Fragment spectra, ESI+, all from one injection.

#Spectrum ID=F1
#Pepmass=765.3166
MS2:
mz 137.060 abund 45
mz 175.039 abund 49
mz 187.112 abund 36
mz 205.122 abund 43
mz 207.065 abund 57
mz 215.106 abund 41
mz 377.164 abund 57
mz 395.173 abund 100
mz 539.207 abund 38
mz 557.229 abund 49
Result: Formula: undetermined. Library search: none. tR 3.6 min.

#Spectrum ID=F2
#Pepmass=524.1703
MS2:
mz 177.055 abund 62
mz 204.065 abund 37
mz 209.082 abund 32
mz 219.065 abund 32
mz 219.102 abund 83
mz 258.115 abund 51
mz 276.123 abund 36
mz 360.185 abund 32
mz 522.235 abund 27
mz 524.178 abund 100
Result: Formula: undetermined. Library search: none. tR 2.0 min.

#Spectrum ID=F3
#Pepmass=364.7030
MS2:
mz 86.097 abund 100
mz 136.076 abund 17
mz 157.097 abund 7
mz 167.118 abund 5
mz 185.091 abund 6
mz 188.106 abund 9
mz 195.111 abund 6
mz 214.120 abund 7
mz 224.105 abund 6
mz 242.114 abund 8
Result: Fragments with one fitting formula: 136.076 C8H10NO+, 86.097 C5H12N+. Often a marker: 136.076 (tyrosine immonium), 86.097 (leucine or isoleucine immonium); isomers are possible. Formula: undetermined. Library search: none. tR 3.9 min.

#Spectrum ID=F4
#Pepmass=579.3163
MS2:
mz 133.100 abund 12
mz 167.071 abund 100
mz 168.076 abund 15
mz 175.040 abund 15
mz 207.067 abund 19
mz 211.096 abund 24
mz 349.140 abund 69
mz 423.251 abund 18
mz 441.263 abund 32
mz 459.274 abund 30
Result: Fragments with one fitting formula: 167.071 C9H11O3+, 133.100 C10H13+. Formula: undetermined. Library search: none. tR 3.7 min.

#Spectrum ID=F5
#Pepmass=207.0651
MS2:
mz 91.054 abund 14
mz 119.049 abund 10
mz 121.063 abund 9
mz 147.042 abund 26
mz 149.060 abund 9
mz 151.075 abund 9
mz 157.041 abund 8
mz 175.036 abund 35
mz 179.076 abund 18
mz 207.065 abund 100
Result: The ion is C11H11O4+. tR 3.8 min.

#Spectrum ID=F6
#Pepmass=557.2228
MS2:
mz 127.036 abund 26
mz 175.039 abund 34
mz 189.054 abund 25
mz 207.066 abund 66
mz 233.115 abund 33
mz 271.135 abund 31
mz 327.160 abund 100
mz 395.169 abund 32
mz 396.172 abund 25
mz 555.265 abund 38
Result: Losses from the precursor: C6H10O5 to 395.169. Formula: undetermined. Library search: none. tR 3.6 min.

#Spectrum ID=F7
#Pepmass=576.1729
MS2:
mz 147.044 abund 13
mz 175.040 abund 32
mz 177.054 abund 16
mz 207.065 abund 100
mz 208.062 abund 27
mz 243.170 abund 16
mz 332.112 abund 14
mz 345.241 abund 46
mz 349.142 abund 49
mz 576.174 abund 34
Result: Ion C27H30NO13+, likely [M+H]+ of C27H29NO13; structure open. This scan alone may not settle the call. Confidence 0.80. tR 3.3 min.
Peak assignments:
- 576.174 = precursor
- 349.142 = C22H21O4+
- 332.112 = C17H18NO6+
- 207.065 = C11H11O4+
- 177.054 = C10H9O3+
- 147.044 = C9H7O2+

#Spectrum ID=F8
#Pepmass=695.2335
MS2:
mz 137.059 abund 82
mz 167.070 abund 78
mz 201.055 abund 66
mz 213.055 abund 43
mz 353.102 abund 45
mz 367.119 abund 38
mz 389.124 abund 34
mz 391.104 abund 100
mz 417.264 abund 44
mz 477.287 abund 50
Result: Formula candidates: C37H43O9S2+ 0.31. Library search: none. tR 3.7 min.

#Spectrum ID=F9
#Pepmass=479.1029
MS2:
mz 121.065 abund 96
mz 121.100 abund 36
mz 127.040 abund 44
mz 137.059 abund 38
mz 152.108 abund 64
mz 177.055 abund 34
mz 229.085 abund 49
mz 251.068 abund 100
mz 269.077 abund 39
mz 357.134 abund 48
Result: Fragments with one fitting formula: 152.108 C9H14NO+, 121.065 C8H9O+. Formula: undetermined. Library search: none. tR 2.4 min.

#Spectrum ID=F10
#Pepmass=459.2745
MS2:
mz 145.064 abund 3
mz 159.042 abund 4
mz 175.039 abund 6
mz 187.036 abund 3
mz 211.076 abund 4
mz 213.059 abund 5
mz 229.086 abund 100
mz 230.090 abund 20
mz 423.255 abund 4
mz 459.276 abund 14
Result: Ion C27H39O6+, likely [M+H]+ of C27H38O6; structure open. Confidence 0.73. tR 3.8 min.
Peak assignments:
- 459.276 = precursor
- 423.255 = C27H35O4+
- 229.086 = C14H13O3+
- 175.039 = C10H7O3+

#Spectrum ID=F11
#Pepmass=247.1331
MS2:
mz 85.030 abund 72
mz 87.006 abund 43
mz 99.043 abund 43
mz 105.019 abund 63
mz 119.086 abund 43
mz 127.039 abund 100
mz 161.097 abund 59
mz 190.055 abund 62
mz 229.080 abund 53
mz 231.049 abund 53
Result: The ion is C15H19O3+. tR 2.4 min.

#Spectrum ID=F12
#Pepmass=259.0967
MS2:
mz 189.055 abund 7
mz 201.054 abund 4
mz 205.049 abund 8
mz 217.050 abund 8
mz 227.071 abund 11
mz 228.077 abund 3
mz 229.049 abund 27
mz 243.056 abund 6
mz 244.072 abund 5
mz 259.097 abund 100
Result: Ion C15H15O4+, likely [M+H]+ of C15H14O4; structure open. Likely class: Coumarins and derivatives. Confidence 0.89. tR 3.7 min.
Ranked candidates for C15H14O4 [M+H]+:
- Xanthoxyletin, COc1c2c(cc3oc(=O)ccc13)OC(C)(C)C=C2 (0.24)
- 5-Methoxyseselin, COc1cc2c(c3oc(=O)ccc13)C=CC(C)(C)O2 (0.07)
- not listed (0.69)
Peak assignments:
- 259.097 = precursor
- 229.049 = C13H9O4+
- 227.071 = C14H11O3+
- 217.050 = C12H9O4+
- 205.049 = C11H9O4+
- 201.054 = C12H9O3+
- 189.055 = C11H9O3+

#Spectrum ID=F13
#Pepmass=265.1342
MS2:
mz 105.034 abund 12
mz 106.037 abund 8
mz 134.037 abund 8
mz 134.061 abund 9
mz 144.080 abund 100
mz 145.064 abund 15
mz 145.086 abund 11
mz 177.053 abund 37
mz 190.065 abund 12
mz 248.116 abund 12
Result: Best ion formula, uncertain: C17H17N2O+. Confidence 0.56. tR 3.1 min.
Peak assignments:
- 190.065 = C14H8N+
- 145.064 = C10H9O+
- 144.080 = C10H10N+
- 134.061 = C8H8NO+
- 105.034 = C7H5O+

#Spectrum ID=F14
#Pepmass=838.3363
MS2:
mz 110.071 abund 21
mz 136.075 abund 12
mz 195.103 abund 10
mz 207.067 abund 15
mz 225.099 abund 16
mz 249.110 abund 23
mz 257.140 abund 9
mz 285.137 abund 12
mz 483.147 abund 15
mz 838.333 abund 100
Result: Fragments with one fitting formula: 110.071 C5H8N3+. Often a marker: 110.071 (histidine immonium); isomers are possible. Formula: undetermined. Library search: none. tR 2.0 min.

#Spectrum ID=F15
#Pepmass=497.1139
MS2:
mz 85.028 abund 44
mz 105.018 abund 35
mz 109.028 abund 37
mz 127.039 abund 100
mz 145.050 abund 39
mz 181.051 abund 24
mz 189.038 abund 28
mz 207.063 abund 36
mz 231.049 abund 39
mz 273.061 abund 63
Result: Best ion formula, uncertain: C18H25O16+. Confidence 0.77. tR 2.4 min.
Peak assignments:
- 273.061 = C11H13O8+
- 231.049 = C9H11O7+
- 189.038 = C7H9O6+
- 145.050 = C6H9O4+
- 127.039 = C6H7O3+
- 109.028 = C6H5O2+
- 105.018 = C3H5O4+
- 85.028 = C4H5O2+

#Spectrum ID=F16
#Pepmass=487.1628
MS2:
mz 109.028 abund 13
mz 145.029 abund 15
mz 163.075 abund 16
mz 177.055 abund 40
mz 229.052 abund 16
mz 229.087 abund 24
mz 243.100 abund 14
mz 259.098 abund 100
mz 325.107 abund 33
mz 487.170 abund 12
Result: Fragments with one fitting formula: 109.028 C6H5O2+. Formula candidates: C23H24FN4O7+ 0.17. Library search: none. tR 3.3 min.

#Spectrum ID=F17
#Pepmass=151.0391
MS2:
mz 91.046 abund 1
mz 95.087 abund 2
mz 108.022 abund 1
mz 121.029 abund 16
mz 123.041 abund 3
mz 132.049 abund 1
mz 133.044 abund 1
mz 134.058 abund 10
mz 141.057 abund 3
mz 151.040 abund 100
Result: Ion C8H7O3+, likely [M+H]+ of C8H6O3; structure open. tR 2.2 min.

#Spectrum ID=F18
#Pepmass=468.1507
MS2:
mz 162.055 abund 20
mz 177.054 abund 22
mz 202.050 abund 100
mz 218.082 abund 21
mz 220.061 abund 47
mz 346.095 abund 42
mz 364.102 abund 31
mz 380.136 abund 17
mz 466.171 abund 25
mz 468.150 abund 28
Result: Formula candidates: C18H28N3NaO8P+ 0.14. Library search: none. tR 2.0 min.

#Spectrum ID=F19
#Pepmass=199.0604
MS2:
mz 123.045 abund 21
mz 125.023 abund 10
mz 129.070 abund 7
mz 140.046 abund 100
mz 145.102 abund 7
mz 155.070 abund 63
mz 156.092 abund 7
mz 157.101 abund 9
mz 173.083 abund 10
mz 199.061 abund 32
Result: Best ion formula, uncertain: C9H11O5+. Another ion of the same compound would help confirm this. Confidence 0.70. tR 2.3 min.
Peak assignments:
- 199.061 = precursor
- 155.070 = C8H11O3+
- 140.046 = C7H8O3+•
- 125.023 = C6H5O3+

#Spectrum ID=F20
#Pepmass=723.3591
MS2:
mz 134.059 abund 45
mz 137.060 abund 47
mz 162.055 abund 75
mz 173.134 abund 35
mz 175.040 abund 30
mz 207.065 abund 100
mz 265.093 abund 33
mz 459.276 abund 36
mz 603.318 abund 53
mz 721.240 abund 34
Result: Fragments with one fitting formula: 137.060 C8H9O2+. Formula: undetermined. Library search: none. tR 3.8 min.

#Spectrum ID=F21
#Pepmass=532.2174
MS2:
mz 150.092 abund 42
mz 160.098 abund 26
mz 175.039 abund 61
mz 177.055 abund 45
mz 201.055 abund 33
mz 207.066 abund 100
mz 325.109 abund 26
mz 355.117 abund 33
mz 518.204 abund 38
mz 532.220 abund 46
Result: Fragments with one fitting formula: 150.092 C9H12NO+. Formula: undetermined. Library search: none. tR 2.0 min.

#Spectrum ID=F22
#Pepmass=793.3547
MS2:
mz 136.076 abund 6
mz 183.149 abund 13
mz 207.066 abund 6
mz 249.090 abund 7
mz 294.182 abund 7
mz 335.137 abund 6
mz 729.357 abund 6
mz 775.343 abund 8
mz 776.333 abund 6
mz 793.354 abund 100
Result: Losses from the precursor: H2O to 775.343. Fragments with one fitting formula: 136.076 C8H10NO+. Often a marker: 136.076 (tyrosine immonium); isomers are possible. Formula: undetermined. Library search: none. tR 3.1 min.

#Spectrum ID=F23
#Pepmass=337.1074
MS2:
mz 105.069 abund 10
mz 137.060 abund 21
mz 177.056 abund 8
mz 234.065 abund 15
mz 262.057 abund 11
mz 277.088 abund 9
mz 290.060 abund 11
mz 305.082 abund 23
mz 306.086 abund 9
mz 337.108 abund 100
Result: The ion is C20H17O5+. tR 2.9 min.

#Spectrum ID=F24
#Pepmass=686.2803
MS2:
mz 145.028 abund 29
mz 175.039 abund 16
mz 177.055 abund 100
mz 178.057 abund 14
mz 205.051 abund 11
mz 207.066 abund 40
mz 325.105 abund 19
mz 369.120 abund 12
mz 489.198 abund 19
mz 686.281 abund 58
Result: Best ion formula, uncertain: C35H44NO13+. Confidence 0.86. tR 2.4 min.
Peak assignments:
- 686.281 = precursor
- 489.198 = C22H33O12+
- 369.120 = C17H21O9+
- 207.066 = C11H11O4+
- 177.055 = C10H9O3+
- 175.039 = C10H7O3+
- 145.028 = C9H5O2+

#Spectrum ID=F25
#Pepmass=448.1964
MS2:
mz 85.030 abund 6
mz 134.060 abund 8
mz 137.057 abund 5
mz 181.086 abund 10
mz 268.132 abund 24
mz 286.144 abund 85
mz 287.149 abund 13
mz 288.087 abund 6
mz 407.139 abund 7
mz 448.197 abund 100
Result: Ion C23H30NO8+, likely [M+H]+ of C23H29NO8; structure open. Confidence 0.72. tR 2.8 min.
Peak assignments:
- 448.197 = precursor
- 288.087 = C15H14NO5+
- 286.144 = C17H20NO3+
- 268.132 = C17H18NO2+
- 181.086 = C10H13O3+
- 134.060 = C8H8NO+

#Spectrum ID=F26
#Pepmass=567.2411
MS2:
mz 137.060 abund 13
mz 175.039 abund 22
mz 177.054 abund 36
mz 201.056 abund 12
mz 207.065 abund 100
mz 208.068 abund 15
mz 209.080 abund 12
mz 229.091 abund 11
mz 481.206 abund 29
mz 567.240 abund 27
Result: Fragments with one fitting formula: 137.060 C8H9O2+. Formula: undetermined. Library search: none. tR 2.0 min.

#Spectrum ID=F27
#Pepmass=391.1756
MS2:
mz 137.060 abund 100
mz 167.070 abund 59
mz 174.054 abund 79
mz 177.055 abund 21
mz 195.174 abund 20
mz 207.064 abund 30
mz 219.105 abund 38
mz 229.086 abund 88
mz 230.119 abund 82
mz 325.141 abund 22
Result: Formula: undetermined. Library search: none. tR 2.4 min.

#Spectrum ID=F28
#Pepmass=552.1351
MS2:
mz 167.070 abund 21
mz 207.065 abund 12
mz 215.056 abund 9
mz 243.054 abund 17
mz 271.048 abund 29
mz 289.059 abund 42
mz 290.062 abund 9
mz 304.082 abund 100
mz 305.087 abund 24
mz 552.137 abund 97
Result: Ion C24H26NO14+, likely [M+H]+ of C24H25NO14; structure open. Confidence 0.71. tR 3.4 min.
Peak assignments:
- 552.137 = precursor
- 304.082 = C15H14NO6+
- 289.059 = C14H11NO6+•
- 271.048 = C14H9NO5+•
- 215.056 = C9H11O6+
- 207.065 = C11H11O4+
- 167.070 = C9H11O3+

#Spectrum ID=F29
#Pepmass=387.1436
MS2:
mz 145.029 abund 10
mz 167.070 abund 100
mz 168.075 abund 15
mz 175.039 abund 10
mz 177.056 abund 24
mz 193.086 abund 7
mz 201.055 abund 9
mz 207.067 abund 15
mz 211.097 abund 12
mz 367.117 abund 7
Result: Ion C21H23O7+, likely [M+H]+ of C21H22O7; structure open. Confidence 0.76. tR 3.4 min.
Peak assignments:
- 211.097 = C11H15O4+
- 201.055 = C12H9O3+
- 193.086 = C11H13O3+
- 175.039 = C10H7O3+
- 167.070 = C9H11O3+
- 145.029 = C9H5O2+

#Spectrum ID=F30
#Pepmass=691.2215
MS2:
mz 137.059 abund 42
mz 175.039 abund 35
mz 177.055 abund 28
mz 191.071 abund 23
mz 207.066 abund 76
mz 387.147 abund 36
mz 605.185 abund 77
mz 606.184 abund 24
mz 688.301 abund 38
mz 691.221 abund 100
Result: Best ion formula, uncertain: C31H40NaO16+. Confidence 0.84. tR 3.3 min.
Peak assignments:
- 691.221 = precursor
- 207.066 = C11H11O4+
- 191.071 = C11H11O3+
- 177.055 = C10H9O3+
- 175.039 = C10H7O3+
- 137.059 = C8H9O2+

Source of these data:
Organism or sample type: Citrus sinensis
Acquired on: maXis 4G
Preparation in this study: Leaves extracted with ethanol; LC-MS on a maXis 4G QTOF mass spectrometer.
Sample metadata: extract: ethanol; method: maXis 4G LC-MS; material: leaf
Title: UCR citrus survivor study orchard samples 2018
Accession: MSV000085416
